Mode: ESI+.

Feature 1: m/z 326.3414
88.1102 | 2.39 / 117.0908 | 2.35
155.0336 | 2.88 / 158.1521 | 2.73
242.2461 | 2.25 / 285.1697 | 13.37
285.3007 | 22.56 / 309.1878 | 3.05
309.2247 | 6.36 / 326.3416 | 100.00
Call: Best ion formula, uncertain: C21H44NO+. The call may need more than this one scan. RT = 202 s

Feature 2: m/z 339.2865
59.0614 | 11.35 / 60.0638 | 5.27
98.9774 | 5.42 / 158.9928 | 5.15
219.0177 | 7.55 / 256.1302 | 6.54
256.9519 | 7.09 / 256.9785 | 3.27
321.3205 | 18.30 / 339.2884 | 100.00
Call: Small ions: 59.0614 C2H7N2+. No formula scored well. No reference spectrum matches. RT = 203 s

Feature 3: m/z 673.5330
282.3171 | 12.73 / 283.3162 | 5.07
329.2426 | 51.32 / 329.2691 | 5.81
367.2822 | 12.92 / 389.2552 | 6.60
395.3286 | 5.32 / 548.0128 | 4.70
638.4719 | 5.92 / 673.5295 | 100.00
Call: Tentative formulas, best first: C37H73N2O8+ (67% of fragment height). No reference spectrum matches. RT = 196 s

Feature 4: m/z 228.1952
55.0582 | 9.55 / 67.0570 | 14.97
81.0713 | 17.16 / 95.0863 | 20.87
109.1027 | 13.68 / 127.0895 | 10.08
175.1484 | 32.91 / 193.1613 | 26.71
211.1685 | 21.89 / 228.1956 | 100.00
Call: Composition C13H26NO2+; not identified further. This scan alone may not settle the call. RT = 197 s

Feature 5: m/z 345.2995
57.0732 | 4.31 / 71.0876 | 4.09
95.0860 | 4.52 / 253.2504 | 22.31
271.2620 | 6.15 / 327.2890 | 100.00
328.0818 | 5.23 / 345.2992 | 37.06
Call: Tentatively the lipid MG 17:0 (C20H40O4, [M+H]+). (p = 0.62). RT = 188 s.
Peak assignments: 95.0860 = C7H11+; 271.2620 = C17H35O2+ loss of C3H6O2; 327.2890 = C20H39O3+ loss of H2O; 345.2992 = C20H41O4+ (precursor)

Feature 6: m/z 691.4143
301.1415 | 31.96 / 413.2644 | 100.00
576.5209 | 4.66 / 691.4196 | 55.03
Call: Ion C40H60NaO8+, likely [M+Na]+ of C40H60O8; structure open. (p = 0.73). RT = 191 s.
Peak assignments: 413.2644 = C24H38NaO4+; 691.4196 = C40H60NaO8+ (precursor)

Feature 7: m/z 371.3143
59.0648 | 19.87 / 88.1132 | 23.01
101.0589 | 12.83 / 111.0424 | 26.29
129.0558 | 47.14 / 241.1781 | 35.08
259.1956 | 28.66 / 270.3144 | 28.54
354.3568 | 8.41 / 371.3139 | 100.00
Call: Ion C22H43O4+, likely [M+H]+ of C22H42O4; structure open. RT = 203 s

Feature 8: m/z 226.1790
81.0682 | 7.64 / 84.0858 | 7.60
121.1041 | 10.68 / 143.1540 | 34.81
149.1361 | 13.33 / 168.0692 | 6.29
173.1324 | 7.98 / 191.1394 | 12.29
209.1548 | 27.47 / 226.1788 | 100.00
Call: Best ion formula, uncertain: C13H24NO2+. RT = 182 s

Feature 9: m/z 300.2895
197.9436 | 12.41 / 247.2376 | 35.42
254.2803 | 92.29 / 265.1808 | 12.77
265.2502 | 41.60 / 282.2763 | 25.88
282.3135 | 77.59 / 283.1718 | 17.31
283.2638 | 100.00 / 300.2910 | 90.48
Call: Composition C18H38NO2+; not identified further. This scan alone may not settle the call. RT = 184 s

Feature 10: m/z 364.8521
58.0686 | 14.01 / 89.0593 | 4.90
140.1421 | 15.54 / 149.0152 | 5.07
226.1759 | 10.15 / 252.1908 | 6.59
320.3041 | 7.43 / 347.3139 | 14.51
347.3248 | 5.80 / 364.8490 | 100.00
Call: Small ions: 140.1421 C9H18N+, 89.0593 C4H9O2+. Often a marker: 89.0593 (polyethylene glycol unit); isomers are possible. No formula scored well. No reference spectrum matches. RT = 172 s

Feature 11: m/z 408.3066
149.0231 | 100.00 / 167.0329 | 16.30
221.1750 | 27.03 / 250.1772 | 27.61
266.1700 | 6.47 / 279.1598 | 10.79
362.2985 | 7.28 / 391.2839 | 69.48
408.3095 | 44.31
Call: Ion C24H42NO4+, likely [M+NH4]+ of C24H38O4; structure open. (p = 0.87). RT = 198 s.
Peak assignments: 149.0231 = C8H5O3+; 167.0329 = C8H7O4+; 221.1750 = C11H25O4+ loss of C13H17N; 279.1598 = C16H23O4+ loss of C8H19N; 391.2839 = C24H39O4+ loss of NH3; 408.3095 = C24H42NO4+ (precursor)
Structure candidates for C24H38O4 [M+NH4]+, most likely first: Bis(2-ethylhexyl) terephthalate, CCCCC(CC)COC(=O)c1ccc(C(=O)OCC(CC)CCCC)cc1 (0.30); bis(2-ethylhexyl) benzene-1,3-dicarboxylate, CCCCC(CC)COC(=O)c1cccc(C(=O)OCC(CC)CCCC)c1 (0.09); dioctyl benzene-1,4-dicarboxylate, CCCCCCCCOC(=O)c1ccc(C(=O)OCCCCCCCC)cc1 (0.06); bis(6-methylheptyl) benzene-1,3-dicarboxylate, CC(C)CCCCCOC(=O)c1cccc(C(=O)OCCCCCC(C)C)c1 (0.04); dioctyl benzene-1,3-dicarboxylate, CCCCCCCCOC(=O)c1cccc(C(=O)OCCCCCCCC)c1 (0.04); other (0.47)

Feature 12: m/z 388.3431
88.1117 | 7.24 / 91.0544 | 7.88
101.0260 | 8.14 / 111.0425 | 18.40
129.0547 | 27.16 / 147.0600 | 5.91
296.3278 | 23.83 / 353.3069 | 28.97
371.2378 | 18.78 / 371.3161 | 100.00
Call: Mass differences fit NH3 to 371.3161, H2O + NH3 to 353.3069. Tentative formulas, best first: C22H46NO4+ (51% of fragment height). Assuming C22H46NO4+: assigned ions: 371.3161 C22H43O4+, 353.3069 C22H41O3+, 129.0547 C6H9O3+, 91.0544 C7H7+. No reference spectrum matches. RT = 180 s

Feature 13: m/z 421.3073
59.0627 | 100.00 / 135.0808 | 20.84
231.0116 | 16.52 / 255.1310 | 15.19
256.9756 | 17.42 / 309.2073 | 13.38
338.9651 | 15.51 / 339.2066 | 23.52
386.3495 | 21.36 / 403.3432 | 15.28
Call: Composition C27H42NaO2+; not identified further. Another ion of the same compound would help confirm this. RT = 189 s

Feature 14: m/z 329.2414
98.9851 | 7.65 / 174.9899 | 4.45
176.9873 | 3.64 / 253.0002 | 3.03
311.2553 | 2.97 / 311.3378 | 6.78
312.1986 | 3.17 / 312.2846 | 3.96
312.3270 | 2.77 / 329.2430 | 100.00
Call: No formula scored well. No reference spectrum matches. RT = 194 s

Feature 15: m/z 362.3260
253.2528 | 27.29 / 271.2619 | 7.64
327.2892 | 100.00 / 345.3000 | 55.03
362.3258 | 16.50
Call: Probably MG 17:0, C20H40O4, as [M+NH4]+. (p = 0.83). RT = 189 s.
Peak assignments: 253.2528 = C17H33O+ loss of C3H11NO3; 271.2619 = C17H35O2+ loss of C3H9NO2; 327.2892 = C20H39O3+ loss of H2O + NH3; 345.3000 = C20H41O4+ loss of NH3; 362.3258 = C20H44NO4+ (precursor)

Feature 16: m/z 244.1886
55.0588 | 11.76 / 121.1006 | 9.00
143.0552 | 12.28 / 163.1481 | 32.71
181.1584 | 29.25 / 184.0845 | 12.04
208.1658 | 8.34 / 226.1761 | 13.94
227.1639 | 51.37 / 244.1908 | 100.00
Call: Best ion formula, uncertain: C13H26NO3+. Another ion of the same compound would help confirm this. (p = 0.86). RT = 198 s.
Peak assignments: 121.1006 = C9H13+ loss of C4H13NO3; 163.1481 = C12H19+ loss of CH7NO3; 181.1584 = C12H21O+ loss of CH5NO2; 227.1639 = C13H23O3+ loss of NH3; 244.1908 = C13H26NO3+ (precursor)

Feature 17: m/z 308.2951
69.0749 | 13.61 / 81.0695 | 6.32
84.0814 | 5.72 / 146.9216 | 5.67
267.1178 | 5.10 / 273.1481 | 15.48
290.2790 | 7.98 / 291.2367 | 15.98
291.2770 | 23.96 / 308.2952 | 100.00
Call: Best ion formula, uncertain: C20H38NO+. This scan alone may not settle the call. RT = 177 s

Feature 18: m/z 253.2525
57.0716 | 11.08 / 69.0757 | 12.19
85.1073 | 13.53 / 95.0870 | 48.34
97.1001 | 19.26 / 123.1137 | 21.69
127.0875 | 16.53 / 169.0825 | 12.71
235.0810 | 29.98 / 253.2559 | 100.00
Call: Small ions: 97.1001 C7H13+. No formula scored well. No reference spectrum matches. RT = 192 s

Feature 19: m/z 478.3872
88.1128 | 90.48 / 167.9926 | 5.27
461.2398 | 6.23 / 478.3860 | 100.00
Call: Composition C29H52NO4+; not identified further. This scan alone may not settle the call. (p = 0.95). RT = 183 s.
Peak assignments: 88.1128 = C5H14N+; 478.3860 = C29H52NO4+ (precursor)

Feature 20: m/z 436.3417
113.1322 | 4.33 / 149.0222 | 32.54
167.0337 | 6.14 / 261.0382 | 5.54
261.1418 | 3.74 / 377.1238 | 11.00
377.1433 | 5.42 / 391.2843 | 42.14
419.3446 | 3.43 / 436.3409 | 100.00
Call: Ion C26H46NO4+, likely [M+NH4]+ of C26H42O4; structure open. (p = 0.89). RT = 200 s.
Peak assignments: 113.1322 = C8H17+; 149.0222 = C8H5O3+; 167.0337 = C8H7O4+; 391.2843 = C24H39O4+ loss of C2H7N; 436.3409 = C26H46NO4+ (precursor)

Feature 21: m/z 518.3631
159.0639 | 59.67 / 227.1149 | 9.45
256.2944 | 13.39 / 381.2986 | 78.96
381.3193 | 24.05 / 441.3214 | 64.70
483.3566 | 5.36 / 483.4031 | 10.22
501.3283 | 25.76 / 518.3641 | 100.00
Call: Tentatively 2,3-diacetyloxypropyl 12-acetyloxyoctadecanoate, CCCCCCC(CCCCCCCCCCC(=O)OCC(COC(C)=O)OC(C)=O)OC(C)=O or a related isomer (C27H48O8, [M+NH4]+). (p = 0.52). RT = 180 s.
Peak assignments: 159.0639 = C7H11O4+; 227.1149 = C11H17NO4+•; 381.2986 = C23H41O4+ loss of C4H11NO4; 441.3214 = C25H45O6+ loss of C2H7NO2; 518.3641 = C27H52NO8+ (precursor)
Structure candidates for C27H48O8 [M+NH4]+, most likely first: 2,3-diacetyloxypropyl 12-acetyloxyoctadecanoate, CCCCCCC(CCCCCCCCCCC(=O)OCC(COC(C)=O)OC(C)=O)OC(C)=O (0.39); 1,3-diacetyloxypropan-2-yl 12-acetyloxyoctadecanoate, CCCCCCC(CCCCCCCCCCC(=O)OC(COC(C)=O)COC(C)=O)OC(C)=O (0.07); 2,3-diacetyloxypropyl 10-acetyloxyoctadecanoate, CCCCCCCCC(CCCCCCCCC(=O)OCC(COC(C)=O)OC(C)=O)OC(C)=O (0.04); other (0.50)

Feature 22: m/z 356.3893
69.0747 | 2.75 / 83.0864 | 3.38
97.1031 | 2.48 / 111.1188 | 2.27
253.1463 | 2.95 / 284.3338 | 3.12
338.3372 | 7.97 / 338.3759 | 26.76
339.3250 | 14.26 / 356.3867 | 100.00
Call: Best ion formula, uncertain: C23H50NO+. This scan alone may not settle the call. RT = 193 s

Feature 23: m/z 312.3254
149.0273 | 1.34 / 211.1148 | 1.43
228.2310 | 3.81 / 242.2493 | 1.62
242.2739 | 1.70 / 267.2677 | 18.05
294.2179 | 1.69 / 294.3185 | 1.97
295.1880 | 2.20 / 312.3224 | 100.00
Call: Mass differences fit C2H7N to 267.2677. Tentative formulas, best first: C20H42NO+ (33% of fragment height). Top candidate: [M+H]+ of C20H41NO. Assuming C20H42NO+: fragment formulas: 267.2677 C18H35O+, 228.2310 C14H30NO+. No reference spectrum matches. RT = 202 s

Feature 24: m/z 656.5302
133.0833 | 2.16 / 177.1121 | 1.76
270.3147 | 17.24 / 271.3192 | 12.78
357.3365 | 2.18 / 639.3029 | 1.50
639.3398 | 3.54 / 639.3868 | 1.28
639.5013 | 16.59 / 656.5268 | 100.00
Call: Best ion formula, uncertain: C34H74NO10+. (p = 0.79). RT = 199 s.
Peak assignments: 270.3147 = C18H40N+; 357.3365 = C22H45O3+; 639.5013 = C34H71O10+ loss of NH3; 656.5268 = C34H74NO10+ (precursor)

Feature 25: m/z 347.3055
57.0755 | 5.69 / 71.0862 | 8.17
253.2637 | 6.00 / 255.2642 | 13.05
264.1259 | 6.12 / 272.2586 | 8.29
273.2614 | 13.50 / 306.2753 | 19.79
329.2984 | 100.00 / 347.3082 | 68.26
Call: Best ion formula, uncertain: C20H41O4+. What was isolated is the M+2 isotope of that ion. RT = 192 s

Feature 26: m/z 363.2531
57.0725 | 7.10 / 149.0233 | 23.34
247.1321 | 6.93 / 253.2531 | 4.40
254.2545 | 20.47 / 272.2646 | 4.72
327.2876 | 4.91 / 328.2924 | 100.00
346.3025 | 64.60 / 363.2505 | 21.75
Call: Best ion formula, uncertain: C22H35O4+. Some main peaks are unassigned, so the spectrum may be mixed. RT = 193 s

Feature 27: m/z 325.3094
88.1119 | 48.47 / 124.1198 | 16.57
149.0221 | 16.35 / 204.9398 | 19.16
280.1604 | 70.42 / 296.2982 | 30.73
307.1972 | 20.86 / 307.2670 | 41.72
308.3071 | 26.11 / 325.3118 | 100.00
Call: Best ion formula, uncertain: C21H41O2+. The call may need more than this one scan. RT = 179 s

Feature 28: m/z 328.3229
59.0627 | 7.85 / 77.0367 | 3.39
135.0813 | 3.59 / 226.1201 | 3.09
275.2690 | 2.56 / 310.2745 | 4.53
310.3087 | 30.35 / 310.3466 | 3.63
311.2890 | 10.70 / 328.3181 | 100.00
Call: No formula scored well. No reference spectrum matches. RT = 172 s

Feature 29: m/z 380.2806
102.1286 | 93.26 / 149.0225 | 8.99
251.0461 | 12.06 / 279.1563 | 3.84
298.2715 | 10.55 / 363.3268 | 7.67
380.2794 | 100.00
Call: Small ions: 102.1286 C6H16N+. Tentative formulas, best first: C22H38NO4+ (32% of fragment height). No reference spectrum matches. RT = 172 s

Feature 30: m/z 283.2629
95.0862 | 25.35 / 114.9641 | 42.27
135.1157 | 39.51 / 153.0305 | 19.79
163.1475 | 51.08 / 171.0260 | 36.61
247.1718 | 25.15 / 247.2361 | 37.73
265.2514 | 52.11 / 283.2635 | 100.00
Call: Ion C18H35O2+, likely [M+H]+ of C18H34O2; structure open. RT = 184 s

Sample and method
Organism or sample type: Mus musculus
Study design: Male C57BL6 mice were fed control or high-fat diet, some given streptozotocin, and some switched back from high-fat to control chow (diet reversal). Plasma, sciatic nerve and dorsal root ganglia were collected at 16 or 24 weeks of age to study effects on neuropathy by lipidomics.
Time: 16 weeks of age
Treatment: control diet
Material: dorsal root ganglia
Strain: C57BL/6
Project: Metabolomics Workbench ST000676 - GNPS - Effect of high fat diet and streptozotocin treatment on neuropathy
